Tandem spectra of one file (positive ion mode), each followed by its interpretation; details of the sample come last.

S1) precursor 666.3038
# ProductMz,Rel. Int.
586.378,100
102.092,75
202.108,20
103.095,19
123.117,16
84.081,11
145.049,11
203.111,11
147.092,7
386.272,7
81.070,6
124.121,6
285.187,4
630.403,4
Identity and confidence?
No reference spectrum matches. Formula: undetermined. Small ions: 123.117 C9H15+, 102.092 C5H12NO+, 84.081 C5H10N+, 81.070 C6H9+. Observed at 456 s.

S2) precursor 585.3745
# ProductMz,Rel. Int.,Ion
102.092,100,C5H12NO+
585.374,91,C30H53N2O9+ (precursor)
202.107,40,C9H16NO4+
84.081,24,C5H10N+
123.117,18,C9H15+
145.050,15,C6H9O4+
467.349,12,C26H47N2O5+
284.185,8,
81.070,8,C6H9+
184.170,8,C11H22NO+
503.325,6,
128.107,5,C7H14NO+
120.058,4,
485.357,4,
What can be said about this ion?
Best ion formula, uncertain: C30H53N2O9+. Estimated probability 0.69. Observed at 457 s.
Candidates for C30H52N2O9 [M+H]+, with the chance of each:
  CC1(C)CC(OC(=O)CCC(=O)OC2CC(C)(C)N(CCOC(=O)CCC(=O)O)C(C)(C)C2)CC(C)(C)N1CCO (in silico) (10%)
  other (90%)

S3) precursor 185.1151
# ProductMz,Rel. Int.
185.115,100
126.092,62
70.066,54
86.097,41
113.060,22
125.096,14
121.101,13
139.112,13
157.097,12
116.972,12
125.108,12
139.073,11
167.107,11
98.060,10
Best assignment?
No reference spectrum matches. Formula: undetermined. Losses from the precursor: C2H6O to 139.073. Small ions: 126.092 C7H12NO+, 125.108 C7H13N2+, 113.060 C6H9O2+. Observed at 457 s.

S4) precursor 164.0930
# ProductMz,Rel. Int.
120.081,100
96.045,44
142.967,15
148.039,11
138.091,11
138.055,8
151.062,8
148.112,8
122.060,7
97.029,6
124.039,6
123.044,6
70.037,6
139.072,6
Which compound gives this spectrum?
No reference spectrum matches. Formula: undetermined. Small ions: 122.060 C7H8NO+, 120.081 C8H10N+, 96.045 C5H6NO+. Often a marker: 120.081 (phenylalanine immonium); isomers are possible. Observed at 458 s.

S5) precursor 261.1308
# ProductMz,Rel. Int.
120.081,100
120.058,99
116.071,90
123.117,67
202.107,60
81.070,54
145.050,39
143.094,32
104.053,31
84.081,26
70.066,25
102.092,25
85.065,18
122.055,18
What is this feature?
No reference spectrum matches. Formula: undetermined. Small ions: 123.117 C9H15+, 120.081 C8H10N+, 116.071 C5H10NO2+, 102.092 C5H12NO+, 85.065 C5H9O+, 84.081 C5H10N+, 81.070 C6H9+. Often a marker: 120.081 (phenylalanine immonium), 84.081 (lysine or pipecolate immonium); isomers are possible. Observed at 459 s.

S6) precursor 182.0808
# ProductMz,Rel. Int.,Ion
125.024,100,C6H5O3+ (C3H7N lost)
97.029,23,C5H5O2+ (C4H7NO lost)
96.045,21,C5H6NO+ (C4H6O2 lost)
124.084,12,
79.018,10,C5H3O+
124.040,9,C6H6NO2+ (C3H6O lost)
142.086,8,
156.029,8,
84.081,8,C5H10N+ (C4H2O3 lost)
125.060,7,C7H9O2+ (C2H3NO lost)
138.055,6,C7H8NO2+ (C2H4O lost)
105.070,6,C8H9+ (CH3NO3 lost)
156.102,6,
166.085,6,
What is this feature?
Best ion formula, uncertain: C9H12NO3+. Estimated probability 0.60. Observed at 460 s.

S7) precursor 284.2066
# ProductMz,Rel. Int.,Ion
116.071,100,
86.097,46,
70.066,42,
143.118,40,
241.155,23,
160.076,22,
168.138,14,C10H18NO+
89.060,12,C4H9O2+
219.018,12,
202.107,11,
84.081,11,
123.117,10,C9H15+
72.082,10,
86.061,9,
Identity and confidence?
The ion is C12H30NO6+. Class: Organooxygen compounds. This scan alone may not settle the call. Estimated probability 0.96. Observed at 460 s.

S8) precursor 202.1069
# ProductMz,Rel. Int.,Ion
86.097,100,C5H12N+
146.118,48,C7H16NO2+ (C2O2 lost)
143.118,42,
120.879,23,
127.073,10,
139.073,9,
185.107,8,
157.076,6,
161.107,6,
147.117,5,
140.047,5,
85.029,5,C4H5O2+
197.926,5,
101.080,5,
What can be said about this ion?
Best ion formula, uncertain: C9H16NO4+. This scan alone may not settle the call. Estimated probability 0.73. Observed at 461 s.

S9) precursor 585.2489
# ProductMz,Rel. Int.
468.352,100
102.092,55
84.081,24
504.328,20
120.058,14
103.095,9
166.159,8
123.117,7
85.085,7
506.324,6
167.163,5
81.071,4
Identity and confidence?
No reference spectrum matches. Formula: undetermined. Small ions: 166.159 C11H20N+, 123.117 C9H15+, 102.092 C5H12NO+, 84.081 C5H10N+. Often a marker: 84.081 (lysine or pipecolate immonium); isomers are possible. Observed at 461 s.

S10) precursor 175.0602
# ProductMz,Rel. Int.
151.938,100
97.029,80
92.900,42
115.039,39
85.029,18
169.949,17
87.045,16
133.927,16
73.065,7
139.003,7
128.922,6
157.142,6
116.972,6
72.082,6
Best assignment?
C7H11O5+; most likely C7H10O5 as [M+H]+. No structure assigned. Observed at 461 s.

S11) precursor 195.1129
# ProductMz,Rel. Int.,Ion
179.081,100,C9H11N2O2+ (CH4 lost)
70.066,73,C4H8N+
149.071,43,C8H9N2O+ (C2H6O lost)
161.071,39,C9H9N2O+ (CH6O lost)
72.081,33,C4H10N+
133.077,32,C8H9N2+ (C2H6O2 lost)
83.061,28,C4H7N2+
98.061,25,C5H8NO+ (C5H7NO lost)
167.082,22,C8H11N2O2+ (C2H4 lost)
71.069,21,
169.134,18,
137.071,16,C7H9N2O+ (C3H6O lost)
151.087,16,C8H11N2O+ (C2H4O lost)
121.076,16,C7H9N2+ (C3H6O2 lost)
What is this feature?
Best ion formula, uncertain: C10H15N2O2+. Estimated probability 0.81. Observed at 463 s.

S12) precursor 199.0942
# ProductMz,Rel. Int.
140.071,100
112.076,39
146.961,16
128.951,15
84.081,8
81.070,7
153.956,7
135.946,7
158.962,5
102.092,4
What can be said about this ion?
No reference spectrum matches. Formula: undetermined. Small ions: 140.071 C7H10NO2+. Observed at 463 s.

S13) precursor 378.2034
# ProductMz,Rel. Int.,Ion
70.066,100,C4H8N+
215.139,51,C10H19N2O3+
136.076,27,C8H10NO+
202.107,21,C9H16NO4+
123.117,16,C9H15+
145.049,16,C6H9O4+
81.071,14,C6H9+
84.081,12,C5H10N+
231.098,11,C9H15N2O5+
143.094,11,
219.117,10,C17H15+
233.128,10,
378.203,9,C19H28N3O5+ (precursor)
261.123,9,C14H17N2O3+
What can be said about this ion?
[M+H]+ of C19H27N3O5; a weak lead is Tyr-Pro-Val, CC(C)C(NC(=O)C1CCCN1C(=O)C(N)Cc1ccc(O)cc1)C(=O)O or something close to it. Estimated probability 0.54. Observed at 463 s.
Candidates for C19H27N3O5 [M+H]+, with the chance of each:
  Tyr-Pro-Val, CC(C)C(NC(=O)C1CCCN1C(=O)C(N)Cc1ccc(O)cc1)C(=O)O (54%)
  other (46%)

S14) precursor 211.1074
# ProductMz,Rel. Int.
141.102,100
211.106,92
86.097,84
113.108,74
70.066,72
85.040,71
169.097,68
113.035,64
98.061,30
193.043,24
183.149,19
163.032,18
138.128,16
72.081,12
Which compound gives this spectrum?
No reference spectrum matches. Ranked ion formulas (unconfirmed): C10H15N2O3+ (59% of fragment height). Losses from the precursor: C2H2O to 169.097. Small ions: 141.102 C7H13N2O+, 113.108 C6H13N2+, 113.035 C4H5N2O2+, 98.061 C5H8NO+, 86.097 C5H12N+, 85.040 C3H5N2O+. Often a marker: 86.097 (leucine or isoleucine immonium); isomers are possible. Observed at 464 s.

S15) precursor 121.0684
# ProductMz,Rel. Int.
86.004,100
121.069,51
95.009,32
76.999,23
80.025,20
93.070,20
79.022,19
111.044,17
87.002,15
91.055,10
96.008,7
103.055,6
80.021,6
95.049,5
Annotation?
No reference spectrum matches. Formula: undetermined. Losses from the precursor: C3H6 to 79.022. Observed at 464 s.

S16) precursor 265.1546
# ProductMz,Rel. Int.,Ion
72.081,100,C4H10N+
127.073,19,
166.086,16,C9H12NO2+ (C5H9NO lost)
207.099,15,
235.094,14,
139.073,13,
120.081,13,C8H10N+
179.104,7,
265.154,4,C14H21N2O3+ (precursor)
Best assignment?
C14H21N2O3+; most likely C14H20N2O3 as [M+H]+. No structure assigned. Class: Carboxylic acids and derivatives. This scan alone may not settle the call. Estimated probability 0.90. Observed at 465 s.

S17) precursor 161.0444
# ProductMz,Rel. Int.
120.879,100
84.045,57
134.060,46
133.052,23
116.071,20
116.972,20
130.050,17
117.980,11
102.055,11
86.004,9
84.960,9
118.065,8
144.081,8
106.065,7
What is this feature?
Best ion formula, uncertain: C6H9O5+. Another ion of the same compound would help confirm this. Much of the strong signal is not assigned to this ion. Observed at 465 s.

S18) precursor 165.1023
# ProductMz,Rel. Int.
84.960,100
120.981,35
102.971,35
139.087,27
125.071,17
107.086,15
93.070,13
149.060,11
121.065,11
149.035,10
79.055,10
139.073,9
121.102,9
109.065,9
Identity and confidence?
Best ion formula, uncertain: C9H13N2O+. This scan alone may not settle the call. Much of the strong signal is not assigned to this ion. Observed at 466 s.

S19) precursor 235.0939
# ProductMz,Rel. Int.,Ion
179.104,100,C9H16NaO2+ (C2O2 lost)
207.099,99,C10H16NaO3+ (CO lost)
235.092,45,C11H16NaO4+ (precursor)
113.035,29,
190.072,16,
158.060,16,
189.088,12,C10H14NaO2+ (CH2O2 lost)
162.077,10,
164.081,9,
85.051,8,
120.056,8,
123.056,8,
217.130,6,
139.073,6,C6H12NaO2+ (C5H4O2 lost)
Which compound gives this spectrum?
Best ion formula, uncertain: C11H16NaO4+. Another ion of the same compound would help confirm this. Estimated probability 0.73. Observed at 466 s.

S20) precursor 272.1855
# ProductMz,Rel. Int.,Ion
123.117,100,C9H15+
81.071,71,C6H9+
74.061,56,C3H8NO+
120.058,52,C8H8O+•
70.066,42,C4H8N+
84.081,40,C5H10N+
86.097,30,C5H12N+
146.118,30,C7H16NO2+
124.121,26,
187.108,25,
102.092,25,C5H12NO+
152.071,23,
139.073,23,
127.073,22,
What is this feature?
C14H26NO4+; most likely C14H25NO4 as [M+H]+. No structure assigned. Estimated probability 0.83. Observed at 466 s.

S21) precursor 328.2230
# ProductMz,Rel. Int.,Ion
70.066,100,C4H8N+
215.139,60,C10H19N2O3+
229.155,34,C11H21N2O3+ (C5H9NO lost)
328.223,16,C16H30N3O4+ (precursor)
86.097,14,C5H12N+
183.149,9,C10H19N2O+
211.144,9,C11H19N2O2+
72.081,8,C4H10N+
169.133,6,C9H17N2O+
197.128,5,C10H17N2O2+
Best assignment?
[M+H]+ of C16H29N3O4; a weak lead is CCC(C)C(NC(=O)C1CCCN1C(=O)C(N)C(C)C)C(=O)O or something close to it. Estimated probability 0.52. Observed at 467 s.
Candidates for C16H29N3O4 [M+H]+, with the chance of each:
  Ile-Pro-Val, CCC(C)C(N)C(=O)N1CCCC1C(=O)NC(C(=O)O)C(C)C (28%)
  Leu-Pro-Val, CC(C)CC(N)C(=O)N1CCCC1C(=O)NC(C(=O)O)C(C)C (10%)
  CCC(C)C(NC(=O)C1CCCN1C(=O)C(N)C(C)C)C(=O)O (3%)
  other (59%)

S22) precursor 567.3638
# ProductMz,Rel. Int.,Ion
567.364,100,C30H51N2O8+ (precursor)
202.107,96,C9H16NO4+
145.050,33,C6H9O4+
84.081,30,C5H10N+
485.286,24,C24H41N2O8+ (C6H10 lost)
123.117,20,C9H15+
81.070,14,C6H9+
324.217,9,C18H30NO4+
102.092,9,C5H12NO+
228.123,7,C11H18NO4+
284.185,5,
166.159,4,C11H20N+
What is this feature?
C30H51N2O8+; most likely C30H50N2O8 as [M+H]+. No structure assigned. Estimated probability 0.89. Observed at 467 s.

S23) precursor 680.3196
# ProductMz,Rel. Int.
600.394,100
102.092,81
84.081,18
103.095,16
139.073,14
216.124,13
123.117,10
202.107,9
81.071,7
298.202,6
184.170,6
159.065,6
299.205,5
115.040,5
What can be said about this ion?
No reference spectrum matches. Formula: undetermined. Small ions: 123.117 C9H15+, 102.092 C5H12NO+, 84.081 C5H10N+, 81.071 C6H9+. Often a marker: 84.081 (lysine or pipecolate immonium); isomers are possible. Observed at 469 s.

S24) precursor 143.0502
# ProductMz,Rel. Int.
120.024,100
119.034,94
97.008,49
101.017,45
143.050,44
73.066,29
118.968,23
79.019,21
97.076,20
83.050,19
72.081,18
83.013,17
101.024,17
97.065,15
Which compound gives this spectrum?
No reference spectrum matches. Formula: undetermined. Losses from the precursor: C2H6O to 97.008. Small ions: 97.076 C5H9N2+. Observed at 470 s.

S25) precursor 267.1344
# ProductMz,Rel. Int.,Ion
120.081,100,C8H10N+
123.117,82,C9H15+
180.102,79,C10H14NO2+ (C3H5NO2 lost)
120.058,69,C8H8O+•
202.107,65,C9H16NO4+ (C4H3N lost)
81.071,56,C6H9+
145.050,35,C6H9O4+
116.107,34,C6H14NO+
84.081,31,C5H10N+
200.146,29,
267.132,29,C13H19N2O4+ (precursor)
143.094,28,
207.113,20,C11H15N2O2+ (C2H4O2 lost)
102.092,18,C5H12NO+
What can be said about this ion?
[M+H]+ of C13H18N2O4; a weak lead is H-Thr-Phe-OH, CC(O)C(N)C(=O)NC(Cc1ccccc1)C(=O)O or something close to it. This scan alone may not settle the call. Estimated probability 0.65. Observed at 471 s.
Candidates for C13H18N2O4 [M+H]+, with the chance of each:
  H-Thr-Phe-OH, CC(O)C(N)C(=O)NC(Cc1ccccc1)C(=O)O (65%)
  other (35%)

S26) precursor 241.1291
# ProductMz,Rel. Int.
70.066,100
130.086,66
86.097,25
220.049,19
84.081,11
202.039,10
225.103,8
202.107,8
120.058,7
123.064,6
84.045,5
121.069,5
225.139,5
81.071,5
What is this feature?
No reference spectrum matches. Formula: undetermined. Small ions: 130.086 C6H12NO2+, 86.097 C5H12N+, 84.081 C5H10N+, 84.045 C4H6NO+. Often a marker: 86.097 (leucine or isoleucine immonium); isomers are possible. Observed at 472 s.

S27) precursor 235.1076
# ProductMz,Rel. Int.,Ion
120.081,100,C8H10N+
207.113,32,C11H15N2O2+ (CO lost)
235.109,28,C12H15N2O3+ (precursor)
162.091,16,C10H12NO+ (C2H3NO2 lost)
144.081,9,C10H10N+ (C2H5NO3 lost)
87.056,8,C3H7N2O+
91.055,6,C7H7+
179.104,6,
189.103,5,C11H13N2O+ (CH2O2 lost)
160.076,4,C10H10NO+ (C2H5NO2 lost)
Which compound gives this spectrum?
[M+H]+ of C12H14N2O3; a weak lead is CYCLO(-PHE-SER), O=C1NC(Cc2ccccc2)C(=O)NC1CO or something close to it. Class: Carboxylic acids and derivatives. Estimated probability 0.61. Observed at 472 s.
Candidates, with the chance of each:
  CYCLO(-PHE-SER), O=C1NC(Cc2ccccc2)C(=O)NC1CO as [M+H]+ (61%)
  Ser-phe, NC(CO)C(=O)NC(Cc1ccccc1)C(=O)O as [M+H-H2O]+ (6%)
  other (33%)

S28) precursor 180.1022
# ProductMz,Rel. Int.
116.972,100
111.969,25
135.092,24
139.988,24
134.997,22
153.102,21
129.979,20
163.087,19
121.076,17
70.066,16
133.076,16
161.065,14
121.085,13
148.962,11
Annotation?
Best ion formula, uncertain: C10H14NO2+. Much of the strong signal is not assigned to this ion. Observed at 473 s.

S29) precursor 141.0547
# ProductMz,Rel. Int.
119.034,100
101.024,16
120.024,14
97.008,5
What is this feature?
Best ion formula, uncertain: C7H9O3+. This scan alone may not settle the call. Much of the strong signal is not assigned to this ion. Observed at 475 s.

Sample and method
Study organism: Streptomyces
Instrument: Q Exactive
Run details: extract: methanol
Data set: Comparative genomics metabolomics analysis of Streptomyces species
